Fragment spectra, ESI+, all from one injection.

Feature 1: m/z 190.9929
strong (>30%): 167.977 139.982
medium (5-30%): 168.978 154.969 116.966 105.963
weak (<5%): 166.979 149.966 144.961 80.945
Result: Likely inorganic or metal-containing ion. Estimated probability 0.80. Elutes at 2.1 min.

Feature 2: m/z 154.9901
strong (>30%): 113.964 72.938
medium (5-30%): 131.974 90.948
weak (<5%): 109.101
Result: Likely inorganic or metal-containing ion. Estimated probability 0.80. Elutes at 2.1 min.

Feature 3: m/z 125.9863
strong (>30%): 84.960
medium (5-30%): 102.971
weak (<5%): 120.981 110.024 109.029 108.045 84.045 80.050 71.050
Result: Reads as calcium adduct ion (CaC3H4NO2+). Estimated probability 0.65. Elutes at 2.1 min.

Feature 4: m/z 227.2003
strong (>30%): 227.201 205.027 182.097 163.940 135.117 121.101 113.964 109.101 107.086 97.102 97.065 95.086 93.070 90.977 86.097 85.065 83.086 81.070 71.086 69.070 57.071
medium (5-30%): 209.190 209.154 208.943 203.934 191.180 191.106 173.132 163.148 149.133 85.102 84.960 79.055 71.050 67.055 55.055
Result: Neutral losses: H2O to 209.190, 2 H2O to 191.180. Low-mass fragments fit 109.101 C8H13+, 97.102 C7H13+, 97.065 C6H9O+, 95.086 C7H11+, 85.102 C6H13+, 85.065 C5H9O+, 83.086 C6H11+, 81.070 C6H9+, 71.086 C5H11+, 71.050 C4H7O+, 69.070 C5H9+, 67.055 C5H7+, 57.071 C4H9+. No formula scored well. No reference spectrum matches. Elutes at 2.2 min.

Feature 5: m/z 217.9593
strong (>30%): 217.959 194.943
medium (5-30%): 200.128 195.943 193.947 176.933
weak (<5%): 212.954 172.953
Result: Likely inorganic or metal-containing ion. Estimated probability 0.80. Elutes at 2.2 min.

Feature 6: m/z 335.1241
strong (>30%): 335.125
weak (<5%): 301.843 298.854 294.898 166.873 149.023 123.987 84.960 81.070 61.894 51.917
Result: Tentatively O=C(NNC(=O)C1CCCCC1C(=O)O)c1ccc2c(c1)OCO2 (C16H18N2O6, [M+H]+). Elutes at 2.2 min.

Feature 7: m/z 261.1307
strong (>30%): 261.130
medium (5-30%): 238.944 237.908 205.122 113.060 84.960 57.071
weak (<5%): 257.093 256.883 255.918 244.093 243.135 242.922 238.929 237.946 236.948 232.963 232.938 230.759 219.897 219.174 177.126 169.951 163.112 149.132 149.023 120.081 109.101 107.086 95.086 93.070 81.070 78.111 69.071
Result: Ion formula probably C10H22NaO6+. This ion alone may not settle the call. Elutes at 2.2 min.

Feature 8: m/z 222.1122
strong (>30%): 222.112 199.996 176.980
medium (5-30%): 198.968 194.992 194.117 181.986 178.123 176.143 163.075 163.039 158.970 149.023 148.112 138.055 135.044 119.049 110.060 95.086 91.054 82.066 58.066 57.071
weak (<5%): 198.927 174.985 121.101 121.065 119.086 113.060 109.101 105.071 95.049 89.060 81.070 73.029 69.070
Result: Ion formula probably C12H16NO3+. This spectrum alone may not be enough to confirm it. Much of the strong signal is not assigned to this ion. Elutes at 2.2 min.

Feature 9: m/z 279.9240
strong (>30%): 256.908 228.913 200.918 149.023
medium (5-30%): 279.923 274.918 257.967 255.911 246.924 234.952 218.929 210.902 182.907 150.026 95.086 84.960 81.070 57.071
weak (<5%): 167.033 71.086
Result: Likely inorganic or metal-containing ion. Estimated probability 0.80. Elutes at 2.2 min.

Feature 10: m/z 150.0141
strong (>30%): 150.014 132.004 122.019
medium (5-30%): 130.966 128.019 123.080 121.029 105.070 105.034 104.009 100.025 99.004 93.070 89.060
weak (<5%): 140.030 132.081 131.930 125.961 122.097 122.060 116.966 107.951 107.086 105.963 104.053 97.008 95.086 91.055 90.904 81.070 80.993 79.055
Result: Neutral losses: H2O to 132.004, CO to 122.019. No formula scored well. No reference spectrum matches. Elutes at 2.2 min.

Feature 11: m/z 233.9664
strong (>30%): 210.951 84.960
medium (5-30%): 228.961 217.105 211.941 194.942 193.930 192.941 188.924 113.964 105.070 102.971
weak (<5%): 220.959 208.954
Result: Likely inorganic or metal-containing ion. Estimated probability 0.80. Elutes at 2.2 min.

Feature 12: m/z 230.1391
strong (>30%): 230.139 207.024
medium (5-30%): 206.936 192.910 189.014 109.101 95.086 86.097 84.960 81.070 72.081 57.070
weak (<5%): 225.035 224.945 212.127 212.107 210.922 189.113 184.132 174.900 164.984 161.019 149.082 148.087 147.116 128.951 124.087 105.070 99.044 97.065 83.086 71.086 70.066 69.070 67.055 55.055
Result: Ion formula C11H20NO4+; adduct and structure open. A better scan would help confirm this. Elutes at 2.3 min.

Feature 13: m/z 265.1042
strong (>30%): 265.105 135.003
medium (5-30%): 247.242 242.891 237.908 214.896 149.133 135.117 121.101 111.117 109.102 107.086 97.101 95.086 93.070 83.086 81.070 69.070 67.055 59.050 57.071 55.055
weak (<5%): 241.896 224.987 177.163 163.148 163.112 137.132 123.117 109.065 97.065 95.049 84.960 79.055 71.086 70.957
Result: Low-mass fragments fit 163.112 C11H15O+, 135.117 C10H15+, 123.117 C9H15+, 121.101 C9H13+, 111.117 C8H15+, 109.102 C8H13+, 109.065 C7H9O+, 107.086 C8H11+, 97.101 C7H13+, 97.065 C6H9O+, 95.086 C7H11+, 95.049 C6H7O+, 93.070 C7H9+, 83.086 C6H11+, 81.070 C6H9+, 79.055 C6H7+, 71.086 C5H11+, 69.070 C5H9+, 67.055 C5H7+, 55.055 C4H7+. No formula scored well. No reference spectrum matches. Elutes at 2.3 min.

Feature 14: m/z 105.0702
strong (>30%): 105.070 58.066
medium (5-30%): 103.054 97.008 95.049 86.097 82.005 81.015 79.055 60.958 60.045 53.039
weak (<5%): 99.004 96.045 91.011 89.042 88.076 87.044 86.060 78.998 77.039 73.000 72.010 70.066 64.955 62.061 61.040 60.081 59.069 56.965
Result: Low-mass fragments fit 103.054 C8H7+, 79.055 C6H7+. No formula scored well. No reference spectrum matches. Elutes at 2.3 min.

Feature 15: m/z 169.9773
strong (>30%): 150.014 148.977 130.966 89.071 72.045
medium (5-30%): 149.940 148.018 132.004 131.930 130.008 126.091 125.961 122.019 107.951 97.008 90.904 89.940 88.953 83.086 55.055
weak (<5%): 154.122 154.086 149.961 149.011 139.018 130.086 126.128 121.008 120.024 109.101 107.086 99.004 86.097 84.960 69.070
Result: Likely inorganic or metal-containing ion. Estimated probability 0.80. Elutes at 2.4 min.

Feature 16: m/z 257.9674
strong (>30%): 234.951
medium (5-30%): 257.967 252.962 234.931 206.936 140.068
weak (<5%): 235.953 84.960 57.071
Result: Likely inorganic or metal-containing ion. Estimated probability 0.80. Elutes at 2.4 min.

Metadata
Acquired on: Q Exactive
Preparation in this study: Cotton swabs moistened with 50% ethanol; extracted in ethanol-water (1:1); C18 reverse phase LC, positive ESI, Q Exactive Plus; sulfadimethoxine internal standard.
Method: C18 positive ESI Q Exactive Plus
Run type: standard
Title: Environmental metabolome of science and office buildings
Tags: built environment
